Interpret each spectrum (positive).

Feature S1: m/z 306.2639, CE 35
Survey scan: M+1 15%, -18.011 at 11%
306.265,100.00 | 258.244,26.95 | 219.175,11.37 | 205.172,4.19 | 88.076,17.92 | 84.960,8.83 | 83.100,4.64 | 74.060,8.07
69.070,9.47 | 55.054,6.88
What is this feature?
Ion formula probably C16H36NO4+. Estimated probability 0.60. Observed at 513 s.
Assigned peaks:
- m/z 55.054 C4H7+
- m/z 69.070 C5H9+
- m/z 74.060 C3H8NO+
- m/z 88.076 C4H10NO+
- m/z 258.244 C15H32NO2+ loss of CH4O2
- m/z 306.265 C16H36NO4+ precursor

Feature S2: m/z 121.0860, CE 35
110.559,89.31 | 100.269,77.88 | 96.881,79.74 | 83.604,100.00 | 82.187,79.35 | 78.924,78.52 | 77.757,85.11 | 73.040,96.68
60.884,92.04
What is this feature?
Likely formula C5H12O3 ([M+H]+, ion C5H13O3+). Much of the strong signal is not assigned to this ion. The spectrum may be mixed. Observed at 518 s.

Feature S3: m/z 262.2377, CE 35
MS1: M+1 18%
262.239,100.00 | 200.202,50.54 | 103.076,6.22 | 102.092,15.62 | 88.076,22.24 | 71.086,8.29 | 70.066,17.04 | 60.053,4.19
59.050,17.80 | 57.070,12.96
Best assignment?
[M+H]+ of C14H31NO3; best candidate, uncertain: 2-[2-(2-hydroxyethoxy)ethyl-octylamino]ethanol, CCCCCCCCN(CCO)CCOCCO. Class: Organonitrogen compounds. Estimated probability 0.68. Observed at 494 s.
Candidates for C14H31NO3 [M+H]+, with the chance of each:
- 2-[2-(2-hydroxyethoxy)ethyl-octylamino]ethanol, CCCCCCCCN(CCO)CCOCCO: 68%
- none of these: 32%
Assigned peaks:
- m/z 57.070 C4H9+
- m/z 59.050 C3H7O+
- m/z 70.066 C4H8N+ loss of C10H24O3
- m/z 71.086 C5H11+ loss of C9H21NO3
- m/z 88.076 C4H10NO+ loss of C10H22O2
- m/z 102.092 C5H12NO+ loss of C9H20O2
- m/z 103.076 C5H11O2+ loss of C9H21NO
- m/z 200.202 C12H26NO+ loss of C2H6O2
- m/z 262.239 C14H32NO3+ precursor

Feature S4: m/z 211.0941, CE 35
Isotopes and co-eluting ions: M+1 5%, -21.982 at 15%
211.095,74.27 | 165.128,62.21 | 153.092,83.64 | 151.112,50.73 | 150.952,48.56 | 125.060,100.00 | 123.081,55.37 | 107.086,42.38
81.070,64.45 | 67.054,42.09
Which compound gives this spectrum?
Ion formula probably C9H16NaO4+. Estimated probability 0.77. Observed at 503 s.
Candidates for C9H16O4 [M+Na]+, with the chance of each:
- Azelaic acid, O=C(O)CCCCCCCC(=O)O: 21%
- none of these: 79%
Assigned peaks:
- m/z 67.054 C5H7+ loss of C4H9NaO4
- m/z 81.070 C6H9+ loss of C3H7NaO4
- m/z 107.086 C8H11+ loss of CH5NaO4
- m/z 123.081 C8H11O+ loss of CH5NaO3
- m/z 125.060 C7H9O2+ loss of C2H7NaO2
- m/z 153.092 C9H13O2+ loss of H3NaO2
- m/z 211.095 C9H16NaO4+ precursor

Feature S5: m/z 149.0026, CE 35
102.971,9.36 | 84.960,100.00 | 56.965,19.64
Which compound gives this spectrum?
Likely inorganic or metal-containing ion. Estimated probability 0.80. The spectrum may be mixed. Observed at 493 s.

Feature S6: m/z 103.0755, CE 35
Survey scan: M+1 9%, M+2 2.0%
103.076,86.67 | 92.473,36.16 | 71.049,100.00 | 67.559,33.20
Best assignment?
Composition C5H11O2+; not identified further. This scan alone may not settle the call. Estimated probability 0.98. Observed at 500 s.
Candidates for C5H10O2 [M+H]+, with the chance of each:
- Methyl butyrate, CCCC(=O)OC: 13%
- 2-methoxy-2-methyloxetane, COC1(C)CCO1: 3%
- none of these: 84%
Assigned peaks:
- m/z 71.049 C4H7O+ loss of CH4O
- m/z 103.076 C5H11O2+ precursor

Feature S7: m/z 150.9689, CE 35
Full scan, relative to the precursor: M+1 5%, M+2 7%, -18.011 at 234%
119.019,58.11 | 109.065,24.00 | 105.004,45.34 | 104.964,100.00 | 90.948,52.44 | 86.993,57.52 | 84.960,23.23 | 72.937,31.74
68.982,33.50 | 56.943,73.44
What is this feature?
Probably not a sample metabolite as such: iron adduct ion, FeC2H7O4+. Estimated probability 0.97. Observed at 493 s.

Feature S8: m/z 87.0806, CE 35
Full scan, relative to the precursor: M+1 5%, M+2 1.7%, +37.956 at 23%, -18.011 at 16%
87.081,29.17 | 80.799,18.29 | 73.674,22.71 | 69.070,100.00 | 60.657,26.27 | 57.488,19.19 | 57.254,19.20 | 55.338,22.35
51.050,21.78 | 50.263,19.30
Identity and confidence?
Composition C5H11O+; not identified further. This scan alone may not settle the call. Much of the strong signal is not assigned to this ion. Observed at 497 s.

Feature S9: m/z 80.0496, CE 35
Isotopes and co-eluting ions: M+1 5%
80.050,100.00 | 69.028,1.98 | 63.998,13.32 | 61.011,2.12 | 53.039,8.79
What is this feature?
Ion formula probably C5H6N+. May be an in-source fragment. Observed at 513 s.

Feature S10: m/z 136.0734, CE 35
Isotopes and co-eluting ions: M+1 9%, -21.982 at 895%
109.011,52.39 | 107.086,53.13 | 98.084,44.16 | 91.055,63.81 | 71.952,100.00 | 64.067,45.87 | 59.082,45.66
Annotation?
Composition C6H11NNaO+; not identified further. Another ion of the same compound would help confirm this. Observed at 510 s.

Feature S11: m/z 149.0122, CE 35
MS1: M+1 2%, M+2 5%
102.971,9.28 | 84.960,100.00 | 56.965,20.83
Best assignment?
Probably not a sample metabolite as such: calcium adduct ion, CaC3H9O4+. Estimated probability 0.96. Observed at 512 s.

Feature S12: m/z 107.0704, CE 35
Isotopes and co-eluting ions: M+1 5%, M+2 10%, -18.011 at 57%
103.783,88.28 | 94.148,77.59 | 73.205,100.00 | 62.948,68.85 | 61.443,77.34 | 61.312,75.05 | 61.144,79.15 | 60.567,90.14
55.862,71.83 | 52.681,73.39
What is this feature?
Composition C4H11O3+; not identified further. Another ion of the same compound would help confirm this. Much of the strong signal is not assigned to this ion. Observed at 498 s.

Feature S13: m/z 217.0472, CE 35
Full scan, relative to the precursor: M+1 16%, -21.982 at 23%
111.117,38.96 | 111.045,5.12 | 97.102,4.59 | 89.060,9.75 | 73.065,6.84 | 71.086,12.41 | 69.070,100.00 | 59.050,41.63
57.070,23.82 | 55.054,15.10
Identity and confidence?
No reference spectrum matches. No confident formula. Low-mass fragments fit 111.045 C6H7O2+, 89.060 C4H9O2+, 73.065 C4H9O+, 59.050 C3H7O+, 57.070 C4H9+, 55.054 C4H7+. Observed at 508 s.

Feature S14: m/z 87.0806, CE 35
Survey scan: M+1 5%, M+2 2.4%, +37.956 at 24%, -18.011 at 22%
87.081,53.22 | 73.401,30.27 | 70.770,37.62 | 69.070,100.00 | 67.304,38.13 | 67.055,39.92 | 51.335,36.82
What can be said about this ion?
Composition C5H11O+; not identified further. This scan alone may not settle the call. Observed at 518 s.

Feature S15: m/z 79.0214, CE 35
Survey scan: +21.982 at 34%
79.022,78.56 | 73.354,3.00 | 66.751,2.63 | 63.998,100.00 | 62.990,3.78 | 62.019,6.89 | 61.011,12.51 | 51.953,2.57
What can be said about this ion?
[M+H]+ of C2H6OS: Dimethyl sulfoxide, C[S+](C)[O-]. Estimated probability 0.90. Observed at 497 s.
Candidates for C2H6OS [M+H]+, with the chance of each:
- Dimethyl sulfoxide, C[S+](C)[O-]: 90%
- none of these: 10%
Assigned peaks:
- m/z 61.011 C2H5S+ loss of H2O
- m/z 79.022 C2H7OS+ precursor

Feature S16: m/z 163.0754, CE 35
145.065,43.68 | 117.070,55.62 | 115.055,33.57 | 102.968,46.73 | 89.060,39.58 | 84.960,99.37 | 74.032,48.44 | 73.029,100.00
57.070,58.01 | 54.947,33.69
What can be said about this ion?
Likely formula C10H10O2 ([M+H]+, ion C10H11O2+). The spectrum may be mixed. Observed at 513 s.

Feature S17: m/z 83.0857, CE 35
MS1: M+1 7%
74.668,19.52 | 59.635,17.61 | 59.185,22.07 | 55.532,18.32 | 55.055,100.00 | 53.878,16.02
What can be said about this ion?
Composition C6H11+; not identified further. This scan alone may not settle the call. Estimated probability 0.97. Observed at 509 s.
Assigned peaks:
- m/z 55.055 C4H7+ loss of C2H4

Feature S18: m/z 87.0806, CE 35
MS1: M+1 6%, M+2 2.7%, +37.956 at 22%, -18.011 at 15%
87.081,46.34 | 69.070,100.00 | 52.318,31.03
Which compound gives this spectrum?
Composition C5H11O+; not identified further. This scan alone may not settle the call. Estimated probability 0.98. Observed at 507 s.
Candidates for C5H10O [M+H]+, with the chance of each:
- Cyclopentanol, OC1CCCC1: 29%
- 2-methyl-3-buten-2-ol, C=CC(C)(C)O: 5%
- 3-Methyl-3-buten-2-ol, (R)-, C=C(C)C(C)O: 3%
- none of these: 63%
Assigned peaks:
- m/z 69.070 C5H9+ loss of H2O
- m/z 87.081 C5H11O+ precursor

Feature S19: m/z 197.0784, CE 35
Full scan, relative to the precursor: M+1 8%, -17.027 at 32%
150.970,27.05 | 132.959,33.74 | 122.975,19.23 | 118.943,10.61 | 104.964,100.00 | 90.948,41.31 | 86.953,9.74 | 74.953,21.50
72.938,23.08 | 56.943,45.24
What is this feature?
Likely inorganic or metal-containing ion. Estimated probability 0.80. Observed at 509 s.

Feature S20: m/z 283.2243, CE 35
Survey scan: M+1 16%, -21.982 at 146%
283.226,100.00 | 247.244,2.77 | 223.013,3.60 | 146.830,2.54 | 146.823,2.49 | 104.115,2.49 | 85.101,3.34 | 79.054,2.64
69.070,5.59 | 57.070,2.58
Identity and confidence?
Composition C15H32NaO3+; not identified further. Another ion of the same compound would help confirm this. Observed at 503 s.

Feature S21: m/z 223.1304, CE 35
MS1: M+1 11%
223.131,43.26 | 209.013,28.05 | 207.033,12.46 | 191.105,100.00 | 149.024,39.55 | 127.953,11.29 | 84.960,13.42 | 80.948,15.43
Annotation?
Ion formula probably C11H20NaO3+. This spectrum alone may not be enough to confirm it. Observed at 499 s.

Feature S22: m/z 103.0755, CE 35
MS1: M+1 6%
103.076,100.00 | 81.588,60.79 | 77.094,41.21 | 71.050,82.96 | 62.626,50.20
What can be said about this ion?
Composition C5H11O2+; not identified further. This scan alone may not settle the call. Observed at 511 s.

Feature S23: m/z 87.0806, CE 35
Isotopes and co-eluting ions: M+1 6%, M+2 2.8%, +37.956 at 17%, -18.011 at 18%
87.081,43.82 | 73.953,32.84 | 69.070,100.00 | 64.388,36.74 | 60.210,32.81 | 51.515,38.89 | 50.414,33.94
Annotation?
Composition C5H11O+; not identified further. This scan alone may not settle the call. Much of the strong signal is not assigned to this ion. Observed at 513 s.

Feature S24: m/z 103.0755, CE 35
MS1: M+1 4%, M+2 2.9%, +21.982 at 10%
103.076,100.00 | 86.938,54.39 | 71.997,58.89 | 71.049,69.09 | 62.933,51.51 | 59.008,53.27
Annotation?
Likely formula C5H10O2 ([M+H]+, ion C5H11O2+). Much of the strong signal is not assigned to this ion. Observed at 516 s.

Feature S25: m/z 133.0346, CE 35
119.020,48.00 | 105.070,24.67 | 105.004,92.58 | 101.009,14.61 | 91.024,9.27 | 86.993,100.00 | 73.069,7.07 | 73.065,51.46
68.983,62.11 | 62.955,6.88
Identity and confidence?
Probably not a sample metabolite as such: magnesium adduct ion, MgC3H9O4+. Estimated probability 0.97. The spectrum may be mixed. Observed at 498 s.

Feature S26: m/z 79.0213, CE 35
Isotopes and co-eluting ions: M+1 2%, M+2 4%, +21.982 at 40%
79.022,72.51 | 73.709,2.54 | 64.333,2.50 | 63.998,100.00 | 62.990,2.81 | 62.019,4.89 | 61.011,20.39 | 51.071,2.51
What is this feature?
[M+H]+ of C2H6OS: Dimethyl sulfoxide, C[S+](C)[O-]. Estimated probability 0.90. Observed at 502 s.
Candidates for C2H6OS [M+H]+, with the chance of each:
- Dimethyl sulfoxide, C[S+](C)[O-]: 90%
- none of these: 10%
Assigned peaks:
- m/z 61.011 C2H5S+ loss of H2O
- m/z 79.022 C2H7OS+ precursor

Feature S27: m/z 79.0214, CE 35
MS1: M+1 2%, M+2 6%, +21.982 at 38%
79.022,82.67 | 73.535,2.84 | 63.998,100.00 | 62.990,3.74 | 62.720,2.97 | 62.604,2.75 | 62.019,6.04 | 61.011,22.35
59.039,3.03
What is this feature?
[M+H]+ of C2H6OS: Dimethyl sulfoxide, C[S+](C)[O-]. Estimated probability 0.90. Observed at 518 s.
Candidates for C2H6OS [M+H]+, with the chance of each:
- Dimethyl sulfoxide, C[S+](C)[O-]: 90%
- none of these: 10%
Assigned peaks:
- m/z 61.011 C2H5S+ loss of H2O
- m/z 79.022 C2H7OS+ precursor

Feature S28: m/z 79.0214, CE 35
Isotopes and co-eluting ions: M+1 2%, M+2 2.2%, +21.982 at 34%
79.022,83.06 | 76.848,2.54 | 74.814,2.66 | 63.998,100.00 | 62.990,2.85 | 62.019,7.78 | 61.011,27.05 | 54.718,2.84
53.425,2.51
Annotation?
[M+H]+ of C2H6OS: Dimethyl sulfoxide, C[S+](C)[O-]. Estimated probability 0.90. Observed at 512 s.
Candidates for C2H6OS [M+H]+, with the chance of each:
- Dimethyl sulfoxide, C[S+](C)[O-]: 90%
- none of these: 10%
Assigned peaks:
- m/z 61.011 C2H5S+ loss of H2O
- m/z 79.022 C2H7OS+ precursor

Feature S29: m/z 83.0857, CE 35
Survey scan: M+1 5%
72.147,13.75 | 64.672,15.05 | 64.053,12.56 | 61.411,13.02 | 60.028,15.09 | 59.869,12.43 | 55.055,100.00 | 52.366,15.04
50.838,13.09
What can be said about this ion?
Composition C6H11+; not identified further. Much of the strong signal is not assigned to this ion. Observed at 515 s.

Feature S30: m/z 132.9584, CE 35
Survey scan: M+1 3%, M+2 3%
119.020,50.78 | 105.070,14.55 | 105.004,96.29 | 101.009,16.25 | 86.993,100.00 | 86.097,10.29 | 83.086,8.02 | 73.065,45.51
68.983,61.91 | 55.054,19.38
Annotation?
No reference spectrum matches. No confident formula. Observed at 515 s.

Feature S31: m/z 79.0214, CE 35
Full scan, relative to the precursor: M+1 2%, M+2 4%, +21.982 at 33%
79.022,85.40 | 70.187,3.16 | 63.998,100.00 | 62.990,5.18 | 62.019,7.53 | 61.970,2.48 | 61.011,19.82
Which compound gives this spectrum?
[M+H]+ of C2H6OS: Dimethyl sulfoxide, C[S+](C)[O-]. Estimated probability 0.90. Observed at 507 s.
Candidates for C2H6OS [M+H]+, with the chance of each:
- Dimethyl sulfoxide, C[S+](C)[O-]: 90%
- none of these: 10%
Assigned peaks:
- m/z 61.011 C2H5S+ loss of H2O
- m/z 62.990 CH3OS+ loss of CH4
- m/z 79.022 C2H7OS+ precursor

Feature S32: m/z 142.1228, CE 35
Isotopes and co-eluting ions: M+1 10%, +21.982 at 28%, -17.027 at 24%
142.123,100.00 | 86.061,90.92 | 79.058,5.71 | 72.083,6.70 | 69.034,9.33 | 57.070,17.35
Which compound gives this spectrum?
Likely formula C8H15NO ([M+H]+, ion C8H16NO+). Estimated probability 0.82. Observed at 493 s.
Candidates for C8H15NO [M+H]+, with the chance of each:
- 1-(2-methylpropyl)pyrrolidin-2-one, CC(C)CN1CCCC1=O: 10%
- 1-butylpyrrolidin-2-one, CCCCN1CCCC1=O: 9%
- none of these: 81%
Assigned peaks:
- m/z 57.070 C4H9+ loss of C4H7NO
- m/z 69.034 C4H5O+ loss of C4H11N
- m/z 86.061 C4H8NO+ loss of C4H8
- m/z 142.123 C8H16NO+ precursor

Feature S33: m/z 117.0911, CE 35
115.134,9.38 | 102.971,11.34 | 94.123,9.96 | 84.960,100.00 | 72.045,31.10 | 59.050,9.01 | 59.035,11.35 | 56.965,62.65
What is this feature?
Likely formula C6H12O2 ([M+H]+, ion C6H13O2+). Much of the strong signal is not assigned to this ion. The spectrum may be mixed. Observed at 509 s.

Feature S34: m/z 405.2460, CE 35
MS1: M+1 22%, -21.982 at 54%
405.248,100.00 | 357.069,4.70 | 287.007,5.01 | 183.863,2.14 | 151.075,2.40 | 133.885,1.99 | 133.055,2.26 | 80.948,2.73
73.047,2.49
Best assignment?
Composition C18H38NaO8+; not identified further. Another ion of the same compound would help confirm this. Observed at 515 s.

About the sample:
Source: Vibrio cholerae
Instrument: Thermo Fusion Orbitrap
Method: rp pos
Strain: N16961 background
Material: bacterial cells
Sample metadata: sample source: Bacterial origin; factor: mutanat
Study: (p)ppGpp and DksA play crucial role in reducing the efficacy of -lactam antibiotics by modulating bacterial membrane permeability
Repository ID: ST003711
